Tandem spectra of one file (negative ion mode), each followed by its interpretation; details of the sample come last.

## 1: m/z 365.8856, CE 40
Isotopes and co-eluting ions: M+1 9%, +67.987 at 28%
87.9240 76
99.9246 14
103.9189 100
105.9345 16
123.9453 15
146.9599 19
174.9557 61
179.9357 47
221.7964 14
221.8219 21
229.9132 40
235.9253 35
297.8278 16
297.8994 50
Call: Reads as inorganic or metal-containing ion. RT = 74 s

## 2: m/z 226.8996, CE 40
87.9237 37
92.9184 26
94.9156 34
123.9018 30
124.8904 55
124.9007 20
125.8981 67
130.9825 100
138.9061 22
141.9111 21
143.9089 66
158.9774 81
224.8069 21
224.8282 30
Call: Reads as inorganic or metal-containing ion. The spectrum may be mixed. RT = 71 s

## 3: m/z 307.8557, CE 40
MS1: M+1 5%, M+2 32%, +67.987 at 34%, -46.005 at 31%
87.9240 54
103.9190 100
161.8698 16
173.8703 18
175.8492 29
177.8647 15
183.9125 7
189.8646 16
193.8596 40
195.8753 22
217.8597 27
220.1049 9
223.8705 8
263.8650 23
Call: Reads as inorganic or metal-containing ion. RT = 73 s

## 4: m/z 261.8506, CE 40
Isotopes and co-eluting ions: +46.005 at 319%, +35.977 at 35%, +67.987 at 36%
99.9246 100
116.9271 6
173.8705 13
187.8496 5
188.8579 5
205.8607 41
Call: Reads as inorganic or metal-containing ion. RT = 75 s

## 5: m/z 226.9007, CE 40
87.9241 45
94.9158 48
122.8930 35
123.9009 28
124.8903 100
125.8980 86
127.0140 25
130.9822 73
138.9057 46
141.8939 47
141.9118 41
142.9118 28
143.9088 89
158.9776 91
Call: Reads as inorganic or metal-containing ion. The spectrum may be mixed. RT = 74 s

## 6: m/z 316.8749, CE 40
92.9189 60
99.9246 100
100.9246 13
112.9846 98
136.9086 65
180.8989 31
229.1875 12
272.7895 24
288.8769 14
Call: Reads as inorganic or metal-containing ion. The spectrum may be mixed. RT = 75 s

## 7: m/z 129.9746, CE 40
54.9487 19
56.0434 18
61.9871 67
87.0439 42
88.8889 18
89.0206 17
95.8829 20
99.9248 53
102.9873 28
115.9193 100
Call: Reads as inorganic or metal-containing ion. The spectrum may be mixed. RT = 72 s

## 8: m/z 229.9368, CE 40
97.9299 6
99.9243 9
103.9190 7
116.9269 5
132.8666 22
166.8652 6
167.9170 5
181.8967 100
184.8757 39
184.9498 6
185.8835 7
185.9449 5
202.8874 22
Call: Reads as inorganic or metal-containing ion. The spectrum may be mixed. RT = 73 s

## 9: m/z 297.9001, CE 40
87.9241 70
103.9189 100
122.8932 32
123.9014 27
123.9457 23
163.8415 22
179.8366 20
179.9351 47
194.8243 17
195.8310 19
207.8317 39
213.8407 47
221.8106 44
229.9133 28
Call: Reads as inorganic or metal-containing ion. The spectrum may be mixed. RT = 75 s

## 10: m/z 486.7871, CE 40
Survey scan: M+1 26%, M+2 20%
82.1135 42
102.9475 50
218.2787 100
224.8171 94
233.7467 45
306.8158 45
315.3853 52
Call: Reads as inorganic or metal-containing ion. A better scan would help confirm this. RT = 73 s

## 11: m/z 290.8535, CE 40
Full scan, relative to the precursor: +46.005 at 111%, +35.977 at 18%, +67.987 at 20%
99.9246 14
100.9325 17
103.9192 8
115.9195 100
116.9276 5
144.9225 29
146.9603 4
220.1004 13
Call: Reads as inorganic or metal-containing ion. RT = 72 s

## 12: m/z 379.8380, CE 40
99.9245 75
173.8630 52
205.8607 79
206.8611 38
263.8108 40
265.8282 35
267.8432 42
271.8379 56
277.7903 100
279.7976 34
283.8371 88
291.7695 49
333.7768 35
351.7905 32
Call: Reads as inorganic or metal-containing ion. The spectrum may be mixed. RT = 71 s

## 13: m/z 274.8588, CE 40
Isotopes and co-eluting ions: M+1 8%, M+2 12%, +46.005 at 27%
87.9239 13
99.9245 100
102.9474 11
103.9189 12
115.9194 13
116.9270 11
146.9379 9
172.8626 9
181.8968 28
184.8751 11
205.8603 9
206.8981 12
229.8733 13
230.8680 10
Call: Reads as inorganic or metal-containing ion. RT = 75 s

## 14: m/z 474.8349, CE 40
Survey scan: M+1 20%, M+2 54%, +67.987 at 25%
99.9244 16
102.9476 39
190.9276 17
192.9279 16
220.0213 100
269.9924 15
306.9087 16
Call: Reads as inorganic or metal-containing ion. RT = 75 s

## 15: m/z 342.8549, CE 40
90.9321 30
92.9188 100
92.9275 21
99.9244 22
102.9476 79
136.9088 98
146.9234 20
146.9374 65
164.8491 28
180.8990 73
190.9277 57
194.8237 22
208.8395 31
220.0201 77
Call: Reads as inorganic or metal-containing ion. The spectrum may be mixed. RT = 75 s

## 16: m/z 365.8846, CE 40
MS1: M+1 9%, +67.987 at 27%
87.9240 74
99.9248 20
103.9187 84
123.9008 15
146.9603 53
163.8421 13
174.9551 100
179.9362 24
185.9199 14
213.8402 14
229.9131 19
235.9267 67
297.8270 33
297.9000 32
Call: Reads as inorganic or metal-containing ion. RT = 76 s

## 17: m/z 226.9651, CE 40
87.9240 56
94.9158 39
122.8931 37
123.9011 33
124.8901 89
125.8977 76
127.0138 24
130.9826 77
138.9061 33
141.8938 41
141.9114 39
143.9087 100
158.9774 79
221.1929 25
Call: Reads as inorganic or metal-containing ion. The spectrum may be mixed. RT = 74 s

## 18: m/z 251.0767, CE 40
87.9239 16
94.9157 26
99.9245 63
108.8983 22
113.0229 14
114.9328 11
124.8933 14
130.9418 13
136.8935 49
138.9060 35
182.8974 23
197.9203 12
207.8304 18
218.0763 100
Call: Reads as inorganic or metal-containing ion. The spectrum may be mixed. RT = 73 s

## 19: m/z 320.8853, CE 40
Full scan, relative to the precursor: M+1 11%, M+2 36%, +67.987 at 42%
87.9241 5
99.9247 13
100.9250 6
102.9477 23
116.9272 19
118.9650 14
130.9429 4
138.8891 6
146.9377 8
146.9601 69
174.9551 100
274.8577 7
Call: Reads as inorganic or metal-containing ion. RT = 74 s

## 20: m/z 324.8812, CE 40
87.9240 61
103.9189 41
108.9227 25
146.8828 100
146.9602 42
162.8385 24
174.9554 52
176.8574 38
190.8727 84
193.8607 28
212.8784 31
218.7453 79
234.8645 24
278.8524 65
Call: Reads as inorganic or metal-containing ion. The spectrum may be mixed. RT = 72 s

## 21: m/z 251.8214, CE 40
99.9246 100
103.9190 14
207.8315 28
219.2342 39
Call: Reads as inorganic or metal-containing ion. The spectrum may be mixed. RT = 71 s

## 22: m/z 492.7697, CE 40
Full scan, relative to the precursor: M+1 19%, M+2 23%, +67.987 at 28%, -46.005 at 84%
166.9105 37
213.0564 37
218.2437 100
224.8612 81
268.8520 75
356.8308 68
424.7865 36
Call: Reads as inorganic or metal-containing ion. RT = 73 s

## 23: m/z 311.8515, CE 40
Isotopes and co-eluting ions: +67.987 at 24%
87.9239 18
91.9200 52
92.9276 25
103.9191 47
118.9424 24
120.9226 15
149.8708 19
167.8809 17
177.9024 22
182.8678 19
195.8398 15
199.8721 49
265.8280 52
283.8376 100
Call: Reads as inorganic or metal-containing ion. RT = 72 s

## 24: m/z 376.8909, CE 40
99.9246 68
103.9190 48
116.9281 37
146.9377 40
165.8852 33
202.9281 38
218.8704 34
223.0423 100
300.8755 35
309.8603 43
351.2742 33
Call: Reads as inorganic or metal-containing ion. The spectrum may be mixed. RT = 72 s

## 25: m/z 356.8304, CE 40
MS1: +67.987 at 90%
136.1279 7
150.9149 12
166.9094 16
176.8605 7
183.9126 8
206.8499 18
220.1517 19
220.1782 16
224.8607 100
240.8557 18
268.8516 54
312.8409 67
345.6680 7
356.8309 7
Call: Reads as inorganic or metal-containing ion. RT = 73 s

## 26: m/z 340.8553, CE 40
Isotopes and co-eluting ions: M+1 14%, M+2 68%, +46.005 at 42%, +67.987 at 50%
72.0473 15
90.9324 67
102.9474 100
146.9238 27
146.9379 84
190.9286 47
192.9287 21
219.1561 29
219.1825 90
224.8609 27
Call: Reads as inorganic or metal-containing ion. RT = 74 s

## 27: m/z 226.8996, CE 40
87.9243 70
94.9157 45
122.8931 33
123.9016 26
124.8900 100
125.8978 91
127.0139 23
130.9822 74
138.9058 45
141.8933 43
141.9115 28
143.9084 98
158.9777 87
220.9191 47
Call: Reads as inorganic or metal-containing ion. The spectrum may be mixed. RT = 75 s

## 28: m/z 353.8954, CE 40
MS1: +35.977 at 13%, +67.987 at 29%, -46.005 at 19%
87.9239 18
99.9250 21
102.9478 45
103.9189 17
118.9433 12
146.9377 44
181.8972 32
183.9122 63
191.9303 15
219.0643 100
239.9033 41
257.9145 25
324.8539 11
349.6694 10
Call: Reads as inorganic or metal-containing ion. RT = 75 s

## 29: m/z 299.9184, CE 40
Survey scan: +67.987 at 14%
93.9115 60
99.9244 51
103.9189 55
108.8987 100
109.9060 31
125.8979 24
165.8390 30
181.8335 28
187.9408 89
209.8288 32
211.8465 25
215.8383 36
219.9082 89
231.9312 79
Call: Reads as inorganic or metal-containing ion. RT = 72 s

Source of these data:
Organism or sample type: Edwardsiella tarda
Acquired on: Agilent 6470A
Medium: M9 minimal medium
Treatment: exogenous L-arginine
Strain: ATCC 15947
Time: 5 h
Material: Bacterial cells
This injection: sample source: Wild-type
Project: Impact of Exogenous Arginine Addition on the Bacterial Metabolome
